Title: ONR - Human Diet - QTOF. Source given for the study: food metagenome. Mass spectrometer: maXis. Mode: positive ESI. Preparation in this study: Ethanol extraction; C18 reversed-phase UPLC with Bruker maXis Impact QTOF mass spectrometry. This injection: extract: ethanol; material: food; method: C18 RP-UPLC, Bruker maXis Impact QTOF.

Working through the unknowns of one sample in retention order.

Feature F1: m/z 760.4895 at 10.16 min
760.4880 / 71 (C41H72NNaO8P+ (precursor))
719.4542 / 4
718.4509 / 18
717.4461 / 43 (C39H67NaO8P+ loss of C2H5N)
637.4807 / 3
621.4750 / 7
620.4732 / 38
619.4694 / 78
599.4974 / 4 (C37H68NaO4+ loss of C4H4NO4P)
598.4907 / 18
597.4880 / 40 (C39H65O4+ loss of C2H7NNaO4P)
439.2223 / 5
437.2066 / 6
184.0723 / 4
165.0114 / 3
164.0077 / 100 (C2H8NNaO4P+)
145.9972 / 5 (C2H6NNaO3P+)
120.9655 / 41
ID: Ion C41H72NNaO8P+, likely [M+Na]+ of C41H72NO8P; structure open. Class: Glycerophospholipids.

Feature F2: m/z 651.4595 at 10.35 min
651.4592 / 100 (C39H64NaO6+ (precursor))
649.4685 / 2
648.5698 / 1
648.4566 / 1
374.2371 / 2
373.2371 / 5 (C23H33O4+)
371.2189 / 4
337.2807 / 1
336.2608 / 1
335.2575 / 3 (C21H35O3+)
318.2107 / 5
317.2083 / 24 (C18H30NaO3+)
316.1954 / 2
315.1921 / 6 (C18H28NaO3+)
311.2986 / 1
237.1172 / 1
184.0714 / 3
124.9965 / 1
ID: Best ion formula, uncertain: C39H64NaO6+.

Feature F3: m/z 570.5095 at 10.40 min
570.5042 / 7 (C34H68NO5+ (precursor))
554.5018 / 10
553.5017 / 34
552.4982 / 100 (C34H66NO4+ loss of H2O)
535.4880 / 9
534.4876 / 27 (C34H64NO3+ loss of 2 H2O)
299.2779 / 10
298.2736 / 49 (C18H36NO2+)
281.2656 / 14
280.2627 / 92 (C18H34NO+)
272.2590 / 13
268.2635 / 8 (C17H34NO+)
263.2519 / 20
262.2530 / 95 (C18H32N+)
250.2532 / 11 (C17H32N+)
245.2251 / 12 (C18H29+)
133.1008 / 7 (C10H13+)
95.0850 / 8 (C7H11+)
ID: Ion C34H68NO5+, likely [M+H]+ of C34H67NO5; structure open.

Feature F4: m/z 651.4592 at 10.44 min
651.4595 / 100 (C39H64NaO6+ (precursor))
649.4314 / 35
649.3471 / 3
648.4846 / 10
592.4914 / 7
551.4153 / 4
371.2182 / 11 (C21H32NaO4+)
338.2749 / 3
335.2588 / 3 (C21H35O3+)
321.2381 / 7 (C18H34NaO3+)
316.1947 / 9
315.1937 / 33
295.1693 / 6 (C20H23O2+)
223.0943 / 3 (C10H16NaO4+)
184.0724 / 7
181.0829 / 3 (C8H14NaO3+)
177.0855 / 3
123.0412 / 3 (C5H8NaO2+)
ID: Ion formula C39H64NaO6+; adduct and structure open. This scan alone may not settle the call.

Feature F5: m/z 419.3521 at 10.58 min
419.3553 / 8 (C27H47O3+ (precursor))
417.2971 / 8
417.2277 / 6
365.1998 / 5
363.2488 / 7
363.1784 / 7
321.1426 / 25
221.0568 / 6
203.0251 / 6
193.0795 / 7
189.0067 / 5
155.0603 / 8
154.0577 / 11
153.0536 / 100 (C8H9O3+)
146.9819 / 8
141.0532 / 10
123.0415 / 14
ID: Ion C27H47O3+, likely [M+H]+ of C27H46O3; structure open. This scan alone may not settle the call.
Candidates for C27H46O3 [M+H]+, with the chance of each: CCCCCCCCCCCCCCCCCCCCC1=CC(=O)C=C(OC)C1=O (in silico): 7%; COc1c(O)cc(O)cc1CCC(C)CCCC(C)CCCC(C)CCC=C(C)C: 3%; something else: 90%

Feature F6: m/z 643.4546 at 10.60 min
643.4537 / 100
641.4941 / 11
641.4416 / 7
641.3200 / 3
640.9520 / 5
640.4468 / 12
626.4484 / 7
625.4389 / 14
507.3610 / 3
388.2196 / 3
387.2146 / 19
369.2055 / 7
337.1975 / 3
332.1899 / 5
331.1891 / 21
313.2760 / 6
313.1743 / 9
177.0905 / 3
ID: Best ion formula, uncertain: C37H64NaO7+.

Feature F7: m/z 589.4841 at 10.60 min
587.5480 / 82
587.5031 / 31
586.4760 / 10
339.2851 / 11
333.2417 / 49 (C21H33O3+)
314.2802 / 22
313.2737 / 100 (C19H37O3+)
311.2569 / 13 (C19H35O3+)
260.2061 / 16
259.2051 / 91 (C18H27O+)
241.1928 / 20
239.2352 / 13 (C16H31O+)
161.1327 / 22 (C12H17+)
159.1173 / 11 (C12H15+)
147.1168 / 26 (C11H15+)
135.1168 / 11 (C10H15+)
133.1004 / 25 (C10H13+)
95.0856 / 12 (C7H11+)
ID: Ion C37H65O5+, likely [M+H]+ of C37H64O5; structure open. Class: Glycerolipids. This scan alone may not settle the call.

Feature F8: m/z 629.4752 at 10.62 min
629.4744 / 100 (C37H66NaO6+ (precursor))
627.4600 / 17
627.3018 / 1
613.4920 / 2
374.2446 / 1
373.2352 / 11 (C21H34NaO4+)
337.2751 / 1
335.2556 / 2
318.2139 / 3
317.2087 / 10 (C18H30NaO3+)
313.2718 / 6 (C19H37O3+)
277.2157 / 1 (C18H29O2+)
179.1400 / 1 (C10H20NaO+)
149.1321 / 1 (C11H17+)
147.1201 / 1
135.1167 / 1 (C10H15+)
123.0415 / 2 (C5H8NaO2+)
95.0856 / 1 (C7H11+)
ID: Best ion formula, uncertain: C37H66NaO6+.

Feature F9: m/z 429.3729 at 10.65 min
429.3719 / 12 (C29H49O2+ (precursor))
233.1530 / 5 (C15H21O2+ loss of C14H28)
219.1375 / 9 (C14H19O2+)
205.1222 / 17 (C13H17O2+)
201.1269 / 3
191.1060 / 16 (C12H15O2+)
187.1105 / 3
177.1277 / 4
177.0906 / 18 (C11H13O2+)
175.1104 / 6 (C12H15O+)
166.0937 / 11
165.0905 / 100 (C10H13O2+)
164.1145 / 3
163.1112 / 17 (C11H15O+)
159.1166 / 3
149.0956 / 12 (C10H13O+)
137.0949 / 5 (C9H13O+)
135.0805 / 4
ID: Ion C29H49O2+, likely [M+H]+ of C29H48O2; structure open. Class: Prenol lipids.
Candidates for C29H48O2 [M+H]+, with the chance of each: C=C(C)CCCC(C)CCCC(C)CCCC1(C)CCc2c(C)c(O)c(C)c(C)c2O1: 30%; C=C(C)C(CCC(C)CCCC(C)C)CCC1(C)CCc2c(C)c(O)c(C)c(C)c2O1: 3%; something else: 67%

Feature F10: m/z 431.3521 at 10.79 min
431.3499 / 8 (C28H47O3+ (precursor))
429.3725 / 8
219.1379 / 7 (C14H19O2+)
207.1007 / 14 (C12H15O3+)
205.1218 / 16 (C13H17O2+)
203.1049 / 6
193.0841 / 6
191.1058 / 18 (C12H15O2+)
177.0903 / 20 (C11H13O2+)
168.0729 / 6
167.0692 / 61 (C9H11O3+)
166.0940 / 13
165.0904 / 100 (C10H13O2+)
165.0537 / 15 (C9H9O3+)
163.1105 / 13 (C11H15O+)
151.0747 / 26 (C9H11O2+)
149.0959 / 13 (C10H13O+)
137.0594 / 8 (C8H9O2+)
ID: Best ion formula, uncertain: C28H47O3+. This scan alone may not settle the call.
Candidates for C28H46O3 [M+H]+, with the chance of each: CC1=C(C)C2=C(CCC(C)(CCCC(C)CCCC(C)CCCC(C)C)O2)C(=O)C1=O: 7%; CC(=CCC1=C(O)C(C)=C(C)C(=O)C1=O)CCCC(C)CCCC(C)CCCC(C)C: 4%; Cc1c(O)cc2c(c1C)OC(C)(CCCC(C)CCCC(C)CCCC(C)C)CC2=O: 3%; something else: 86%

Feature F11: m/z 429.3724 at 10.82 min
429.3739 / 13 (C29H49O2+ (precursor))
427.3003 / 6
219.1371 / 8 (C14H19O2+)
207.1010 / 6
205.1204 / 10
191.1061 / 19 (C12H15O2+)
187.1166 / 9
177.0915 / 13 (C11H13O2+)
175.1100 / 8
167.0693 / 37
166.0933 / 12
165.0896 / 100 (C10H13O2+)
165.0556 / 9
163.1115 / 16 (C11H15O+)
151.0733 / 13
149.0964 / 10 (C10H13O+)
137.0988 / 7
137.0602 / 8 (C8H9O2+)
ID: Ion formula C29H49O2+; adduct and structure open. This scan alone may not settle the call.

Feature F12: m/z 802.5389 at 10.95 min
802.5370 / 100 (C44H78NNaO8P+ (precursor))
800.5217 / 6
799.5668 / 7
745.4667 / 5
744.4654 / 27
743.4622 / 60 (C41H69NaO8P+ loss of C3H9N)
621.4759 / 6
620.4732 / 31
619.4698 / 76
617.4520 / 6
598.4899 / 8
597.4880 / 25 (C39H65O4+)
519.2938 / 6
463.2220 / 4
185.0757 / 6
184.0727 / 62
146.9812 / 85 (C2H5NaO4P+)
86.0964 / 9 (C5H12N+)
ID: Ion C44H78NNaO8P+, likely [M+Na]+ of C44H78NO8P; structure open. Class: Glycerophospholipids.

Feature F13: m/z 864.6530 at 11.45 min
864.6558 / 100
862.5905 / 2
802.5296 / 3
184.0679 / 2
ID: Ion formula C48H91NNaO10+; adduct and structure open. Another ion of the same compound would help confirm this.

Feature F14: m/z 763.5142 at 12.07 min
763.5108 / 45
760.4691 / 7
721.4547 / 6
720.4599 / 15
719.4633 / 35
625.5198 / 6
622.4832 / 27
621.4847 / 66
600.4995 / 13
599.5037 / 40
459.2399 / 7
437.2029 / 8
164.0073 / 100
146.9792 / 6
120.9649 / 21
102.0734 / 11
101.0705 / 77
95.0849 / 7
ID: By mass alone: 101.0705 C4H9N2O+, 95.0849 C7H11+. No confident formula. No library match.

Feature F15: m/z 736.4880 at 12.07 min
736.4848 / 40 (C39H72NNaO8P+ (precursor))
695.4514 / 5
694.4542 / 16 (C37H68NaO8P+•)
693.4419 / 35 (C37H67NaO8P+ loss of C2H5N)
613.4845 / 6
600.5070 / 25
599.5054 / 100
597.4869 / 10
596.4721 / 29
595.4708 / 64
574.4852 / 17
573.4891 / 35
437.2135 / 10
339.2889 / 7 (C21H39O3+)
325.1682 / 5
165.0086 / 5
164.0082 / 89 (C2H8NNaO4P+)
120.9654 / 31
ID: Ion formula C39H72NNaO8P+; adduct and structure open. Class: Glycerophospholipids.
